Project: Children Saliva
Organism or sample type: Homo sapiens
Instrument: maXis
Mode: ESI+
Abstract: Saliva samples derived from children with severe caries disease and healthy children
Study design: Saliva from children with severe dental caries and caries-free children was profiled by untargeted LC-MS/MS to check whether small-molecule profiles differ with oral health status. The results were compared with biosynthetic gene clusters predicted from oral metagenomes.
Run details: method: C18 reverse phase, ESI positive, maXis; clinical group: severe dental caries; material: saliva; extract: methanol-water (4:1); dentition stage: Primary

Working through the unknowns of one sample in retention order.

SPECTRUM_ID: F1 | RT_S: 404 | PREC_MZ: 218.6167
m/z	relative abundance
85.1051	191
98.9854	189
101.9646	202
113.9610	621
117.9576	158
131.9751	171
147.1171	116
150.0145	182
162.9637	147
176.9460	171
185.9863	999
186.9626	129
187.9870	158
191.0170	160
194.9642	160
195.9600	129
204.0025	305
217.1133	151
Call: Reads as inorganic or metal-containing ion. This scan alone may not settle the call.

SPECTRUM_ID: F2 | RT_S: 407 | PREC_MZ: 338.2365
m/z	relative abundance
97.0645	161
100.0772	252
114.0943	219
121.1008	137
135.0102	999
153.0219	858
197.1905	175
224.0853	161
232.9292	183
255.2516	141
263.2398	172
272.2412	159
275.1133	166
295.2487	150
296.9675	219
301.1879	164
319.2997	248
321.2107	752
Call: Ion formula probably C16H36NO4S+.
Peak formulas, by exact mass: 321.2107 C16H33O4S+ (NH3 lost); 197.1905 C13H25O+; 153.0219 C4H9O4S+; 135.0102 C4H7O3S+; 121.1008 C9H13+; 97.0645 C6H9O+
Structure candidates for C16H32O4S [M+NH4]+, most likely first: 4-dodecylsulfonylbutanoic acid, CCCCCCCCCCCCS(=O)(=O)CCCC(=O)O, p=15%; none of these, p=85%

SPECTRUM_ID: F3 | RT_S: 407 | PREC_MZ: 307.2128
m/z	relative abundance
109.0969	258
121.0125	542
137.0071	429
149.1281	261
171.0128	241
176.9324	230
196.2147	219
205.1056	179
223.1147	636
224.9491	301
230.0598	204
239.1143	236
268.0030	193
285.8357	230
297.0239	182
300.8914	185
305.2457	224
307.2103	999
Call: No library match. Formula: undetermined. Fragments with one fitting formula: 149.1281 C6H17N2O2+.

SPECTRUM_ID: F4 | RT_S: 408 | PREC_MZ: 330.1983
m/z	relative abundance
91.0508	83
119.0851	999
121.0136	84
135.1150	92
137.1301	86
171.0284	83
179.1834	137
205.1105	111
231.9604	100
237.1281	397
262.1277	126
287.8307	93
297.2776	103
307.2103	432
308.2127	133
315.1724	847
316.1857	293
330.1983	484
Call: C22H24N3+; most likely C22H23N3 as [M+H]+. No structure assigned. This scan alone may not settle the call.
Peak formulas, by exact mass: 330.1983 C22H24N3+ precursor; 315.1724 C21H21N3+•; 119.0851 C9H11+
Structure candidates for C22H23N3 [M+H]+, most likely first: new fuchsin free base, CC1=CC(=C(c2ccc(N)c(C)c2)c2ccc(N)c(C)c2)C=CC1=N, p=15%; none of these, p=85%

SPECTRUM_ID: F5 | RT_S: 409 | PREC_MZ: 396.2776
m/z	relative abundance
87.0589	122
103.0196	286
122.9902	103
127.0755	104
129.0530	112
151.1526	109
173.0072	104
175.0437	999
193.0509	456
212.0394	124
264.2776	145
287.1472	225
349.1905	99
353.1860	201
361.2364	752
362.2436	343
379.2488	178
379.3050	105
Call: Ion formula probably C22H38NO5+. This scan alone may not settle the call. Some main peaks are unassigned, so the spectrum may be mixed.

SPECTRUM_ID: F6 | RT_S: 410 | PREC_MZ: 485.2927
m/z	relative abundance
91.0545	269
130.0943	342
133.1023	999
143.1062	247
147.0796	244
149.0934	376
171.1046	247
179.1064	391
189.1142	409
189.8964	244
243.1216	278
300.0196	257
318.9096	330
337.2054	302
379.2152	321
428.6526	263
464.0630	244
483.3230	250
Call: Ion formula probably C29H41O6+. This scan alone may not settle the call. Some main peaks are unassigned, so the spectrum may be mixed.

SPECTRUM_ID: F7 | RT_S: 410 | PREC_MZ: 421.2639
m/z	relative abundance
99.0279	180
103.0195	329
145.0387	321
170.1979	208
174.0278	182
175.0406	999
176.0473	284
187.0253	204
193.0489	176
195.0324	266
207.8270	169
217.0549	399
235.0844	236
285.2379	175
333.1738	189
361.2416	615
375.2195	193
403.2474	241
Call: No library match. Formula: undetermined. Losses from the precursor: C2H6O to 375.2195, C2H4O2 to 361.2416.

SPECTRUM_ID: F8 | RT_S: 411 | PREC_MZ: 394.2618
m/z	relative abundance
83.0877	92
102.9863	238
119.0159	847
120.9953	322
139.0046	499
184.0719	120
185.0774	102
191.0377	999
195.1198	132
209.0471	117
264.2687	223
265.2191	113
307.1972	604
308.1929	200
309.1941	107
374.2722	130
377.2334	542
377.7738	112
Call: Ion formula probably C19H40NO5S+. This ion alone may not settle the call.
Peak formulas, by exact mass: 377.2334 C19H37O5S+ (NH3 lost); 307.1972 C18H29NOS+•; 264.2687 C18H34N+; 209.0471 C7H13O5S+; 195.1198 C12H19S+; 191.0377 C7H11O4S+; 184.0719 C9H12O4+•; 120.9953 C3H5O3S+; 119.0159 C4H7O2S+

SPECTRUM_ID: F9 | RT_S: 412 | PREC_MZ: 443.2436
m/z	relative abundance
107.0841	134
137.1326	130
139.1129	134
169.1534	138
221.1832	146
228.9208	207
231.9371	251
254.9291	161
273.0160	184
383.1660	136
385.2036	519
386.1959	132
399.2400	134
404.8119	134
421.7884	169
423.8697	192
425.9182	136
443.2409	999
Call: Ion formula probably C26H35O6+.

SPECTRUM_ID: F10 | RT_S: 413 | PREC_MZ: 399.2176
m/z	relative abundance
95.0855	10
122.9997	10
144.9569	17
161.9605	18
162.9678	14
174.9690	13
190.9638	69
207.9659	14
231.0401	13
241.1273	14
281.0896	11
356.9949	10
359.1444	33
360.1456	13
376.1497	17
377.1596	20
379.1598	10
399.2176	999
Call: Ion formula probably C19H36NaO5S+. This ion alone may not settle the call.

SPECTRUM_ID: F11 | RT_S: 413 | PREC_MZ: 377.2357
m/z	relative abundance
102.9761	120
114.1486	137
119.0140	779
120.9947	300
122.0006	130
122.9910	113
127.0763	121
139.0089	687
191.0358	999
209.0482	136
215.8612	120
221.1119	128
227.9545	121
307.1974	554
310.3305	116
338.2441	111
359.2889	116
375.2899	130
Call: Ion formula probably C19H37O5S+. This scan alone may not settle the call.

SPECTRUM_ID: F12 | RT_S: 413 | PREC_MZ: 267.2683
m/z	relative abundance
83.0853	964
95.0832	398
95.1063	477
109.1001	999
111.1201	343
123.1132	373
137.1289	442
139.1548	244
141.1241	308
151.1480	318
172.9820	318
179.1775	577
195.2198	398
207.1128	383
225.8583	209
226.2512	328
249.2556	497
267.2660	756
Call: Composition C18H35O+; not identified further. Some main peaks are unassigned, so the spectrum may be mixed.

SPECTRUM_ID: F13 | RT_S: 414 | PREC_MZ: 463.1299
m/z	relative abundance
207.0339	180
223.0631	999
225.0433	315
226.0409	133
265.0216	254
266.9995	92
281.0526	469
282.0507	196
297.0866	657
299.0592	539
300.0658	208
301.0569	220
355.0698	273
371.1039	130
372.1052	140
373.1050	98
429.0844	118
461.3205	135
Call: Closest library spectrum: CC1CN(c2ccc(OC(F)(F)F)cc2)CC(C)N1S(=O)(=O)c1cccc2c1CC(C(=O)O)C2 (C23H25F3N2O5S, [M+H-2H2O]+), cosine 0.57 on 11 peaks; too weak to name it. Formula: undetermined.

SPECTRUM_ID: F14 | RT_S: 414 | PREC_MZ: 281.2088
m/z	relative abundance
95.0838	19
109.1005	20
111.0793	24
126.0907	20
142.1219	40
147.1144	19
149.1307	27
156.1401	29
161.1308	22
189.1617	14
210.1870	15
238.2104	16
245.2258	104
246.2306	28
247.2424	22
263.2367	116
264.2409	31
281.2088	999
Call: Composition C15H30NaO3+; not identified further. This ion alone may not settle the call.

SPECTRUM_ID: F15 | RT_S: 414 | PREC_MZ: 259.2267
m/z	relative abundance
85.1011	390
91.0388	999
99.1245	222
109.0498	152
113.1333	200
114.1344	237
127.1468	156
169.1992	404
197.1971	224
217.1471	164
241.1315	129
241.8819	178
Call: C15H31O3+; most likely C15H30O3 as [M+H]+. No structure assigned.

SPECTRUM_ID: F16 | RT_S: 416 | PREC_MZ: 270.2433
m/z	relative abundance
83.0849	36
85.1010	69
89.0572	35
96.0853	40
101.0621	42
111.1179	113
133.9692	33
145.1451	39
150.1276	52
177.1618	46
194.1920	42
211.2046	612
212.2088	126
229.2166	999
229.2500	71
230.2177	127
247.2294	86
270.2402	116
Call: Composition C16H32NO2+; not identified further. This scan alone may not settle the call.
Peak formulas, by exact mass: 270.2402 C16H32NO2+ precursor; 229.2166 C14H29O2+ (C2H3N lost); 211.2046 C14H27O+ (C2H5NO lost); 85.1010 C6H13+

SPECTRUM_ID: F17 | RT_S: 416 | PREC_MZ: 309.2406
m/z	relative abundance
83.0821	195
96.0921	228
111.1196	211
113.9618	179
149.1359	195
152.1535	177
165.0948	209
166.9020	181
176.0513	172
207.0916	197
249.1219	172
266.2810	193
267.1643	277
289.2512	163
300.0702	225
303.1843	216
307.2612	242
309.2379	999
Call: Ion formula probably C17H34NaO3+. This ion alone may not settle the call. Some main peaks are unassigned, so the spectrum may be mixed.

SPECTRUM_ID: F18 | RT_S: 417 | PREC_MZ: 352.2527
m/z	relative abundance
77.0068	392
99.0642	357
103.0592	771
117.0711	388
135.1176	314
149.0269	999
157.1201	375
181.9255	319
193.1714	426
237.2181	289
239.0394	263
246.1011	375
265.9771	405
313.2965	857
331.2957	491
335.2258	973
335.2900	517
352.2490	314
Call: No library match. Formula: undetermined. Losses from the precursor: NH3 to 335.2258. Fragments with one fitting formula: 135.1176 C10H15+.

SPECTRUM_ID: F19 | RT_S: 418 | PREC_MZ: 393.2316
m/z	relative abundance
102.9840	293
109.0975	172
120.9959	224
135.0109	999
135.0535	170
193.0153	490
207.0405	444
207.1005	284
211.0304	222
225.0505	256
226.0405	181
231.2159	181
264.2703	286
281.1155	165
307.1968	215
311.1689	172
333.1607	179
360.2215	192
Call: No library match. Formula: undetermined.

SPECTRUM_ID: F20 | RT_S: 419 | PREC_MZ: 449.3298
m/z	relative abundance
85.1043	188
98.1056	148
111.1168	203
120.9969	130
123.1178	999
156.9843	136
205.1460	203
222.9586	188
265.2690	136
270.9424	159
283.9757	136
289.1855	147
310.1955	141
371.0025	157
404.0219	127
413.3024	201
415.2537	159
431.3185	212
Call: Ion formula probably C27H45O5+. This scan alone may not settle the call. Some main peaks are unassigned, so the spectrum may be mixed.

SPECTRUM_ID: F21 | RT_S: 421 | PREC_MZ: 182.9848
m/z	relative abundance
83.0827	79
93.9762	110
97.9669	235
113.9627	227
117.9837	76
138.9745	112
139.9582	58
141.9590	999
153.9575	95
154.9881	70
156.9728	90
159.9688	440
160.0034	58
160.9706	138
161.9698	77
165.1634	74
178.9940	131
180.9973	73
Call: Reads as inorganic or metal-containing ion. This scan alone may not settle the call.

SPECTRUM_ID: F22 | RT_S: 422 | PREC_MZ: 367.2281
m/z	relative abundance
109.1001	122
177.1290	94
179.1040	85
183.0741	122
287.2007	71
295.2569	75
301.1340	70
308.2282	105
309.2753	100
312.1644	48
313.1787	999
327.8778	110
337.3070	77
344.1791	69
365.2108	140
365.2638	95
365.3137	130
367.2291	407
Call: Ion formula probably C24H31O3+. This scan alone may not settle the call.
Peak formulas, by exact mass: 367.2291 C24H31O3+ precursor; 313.1787 C20H25O3+ (C4H6 lost); 287.2007 C19H27O2+ (C5H4O lost); 109.1001 C8H13+

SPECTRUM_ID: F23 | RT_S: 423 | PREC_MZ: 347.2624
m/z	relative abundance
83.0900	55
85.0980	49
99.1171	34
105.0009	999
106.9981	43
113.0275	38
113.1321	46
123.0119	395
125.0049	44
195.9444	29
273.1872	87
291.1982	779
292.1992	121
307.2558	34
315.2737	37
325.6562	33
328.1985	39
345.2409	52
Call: C19H39O3S+; most likely C19H38O3S as [M+H]+. No structure assigned.
Peak formulas, by exact mass: 291.1982 C15H31O3S+ (C4H8 lost); 273.1872 C15H29O2S+ (C4H10O lost); 123.0119 C3H7O3S+; 113.1321 C8H17+; 105.0009 C3H5O2S+

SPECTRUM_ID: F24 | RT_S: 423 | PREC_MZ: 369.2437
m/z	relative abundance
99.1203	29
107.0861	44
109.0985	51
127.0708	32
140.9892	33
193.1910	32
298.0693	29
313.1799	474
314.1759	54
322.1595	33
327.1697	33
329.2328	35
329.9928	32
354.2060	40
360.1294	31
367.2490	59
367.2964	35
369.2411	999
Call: C19H38NaO3S+; most likely C19H38O3S as [M+Na]+. No structure assigned. This ion alone may not settle the call.
Peak formulas, by exact mass: 369.2411 C19H38NaO3S+ precursor; 313.1799 C15H30NaO3S+ (C4H8 lost); 107.0861 C8H11+

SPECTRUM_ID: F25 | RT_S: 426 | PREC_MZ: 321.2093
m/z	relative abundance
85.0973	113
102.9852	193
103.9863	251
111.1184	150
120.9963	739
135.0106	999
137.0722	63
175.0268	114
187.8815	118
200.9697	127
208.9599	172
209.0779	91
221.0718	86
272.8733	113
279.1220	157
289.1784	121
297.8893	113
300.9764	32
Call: C16H33O4S+; most likely C16H32O4S as [M+H]+. No structure assigned. This scan alone may not settle the call.
Peak formulas, by exact mass: 135.0106 C4H7O3S+; 120.9963 C3H5O3S+; 102.9852 C3H3O2S+
